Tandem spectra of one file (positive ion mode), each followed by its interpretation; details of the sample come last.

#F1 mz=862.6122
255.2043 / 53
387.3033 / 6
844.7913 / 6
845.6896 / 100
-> Best ion formula, uncertain: C42H88NO16+. This scan alone may not settle the call. Much of the strong signal is not assigned to this ion. It comes off at 1162 s.

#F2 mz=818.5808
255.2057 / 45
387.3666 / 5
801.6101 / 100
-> The ion is C40H84NO15+. This scan alone may not settle the call. Much of the strong signal is not assigned to this ion. It comes off at 1170 s.

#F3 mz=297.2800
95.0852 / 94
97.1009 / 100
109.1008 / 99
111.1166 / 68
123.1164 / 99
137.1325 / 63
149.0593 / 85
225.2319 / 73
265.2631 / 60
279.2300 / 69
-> Low-mass fragments fit 137.1325 C10H17+, 123.1164 C9H15+, 111.1166 C8H15+, 109.1008 C8H13+, 97.1009 C7H13+, 95.0852 C7H11+. It comes off at 1176 s.

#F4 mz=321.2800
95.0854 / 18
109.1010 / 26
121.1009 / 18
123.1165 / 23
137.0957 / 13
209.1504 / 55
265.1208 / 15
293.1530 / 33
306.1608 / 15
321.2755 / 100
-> Best ion formula, uncertain: C21H37O2+. It comes off at 1178 s.
Peak assignments: 95.0854: C7H11+; 109.1010: C8H13+; 121.1009: C9H13+; 123.1165: C9H15+; 137.0957: C9H13O+; 321.2755: precursor

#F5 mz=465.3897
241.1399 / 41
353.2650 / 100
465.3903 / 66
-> Tentative formulas, best first: C27H54NaO4+ (score 0.13, explains 95%). It comes off at 1226 s.

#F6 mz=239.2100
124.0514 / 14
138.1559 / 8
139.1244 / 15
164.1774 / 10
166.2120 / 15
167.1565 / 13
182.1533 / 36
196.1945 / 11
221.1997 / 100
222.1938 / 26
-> Best ion formula, uncertain: C14H27N2O+. It comes off at 1228 s.
Peak assignments: 182.1533: C11H20NO+; 221.1997: C14H25N2+

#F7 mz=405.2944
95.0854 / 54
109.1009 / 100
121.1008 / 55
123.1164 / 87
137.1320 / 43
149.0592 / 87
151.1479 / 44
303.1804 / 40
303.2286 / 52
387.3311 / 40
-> Low-mass fragments fit 151.1479 C11H19+, 137.1320 C10H17+, 123.1164 C9H15+, 121.1008 C9H13+, 109.1009 C8H13+, 95.0854 C7H11+. Tentative formulas, best first: C20H41N2O6+ (score 0.24, explains 91%). It comes off at 1228 s.

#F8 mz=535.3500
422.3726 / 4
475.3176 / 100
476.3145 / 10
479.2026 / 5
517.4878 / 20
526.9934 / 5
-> Tentative formulas, best first: C33H47N2O4+ (score 0.13, explains 32%). It comes off at 1236 s.

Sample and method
Source: Homo sapiens
Instrument: LTQ Orbitrap Velos
Method: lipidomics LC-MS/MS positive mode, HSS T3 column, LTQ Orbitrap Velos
Time: 36 h
Material: primary human airway epithelial cells
Treatment: mock infection
Dataset: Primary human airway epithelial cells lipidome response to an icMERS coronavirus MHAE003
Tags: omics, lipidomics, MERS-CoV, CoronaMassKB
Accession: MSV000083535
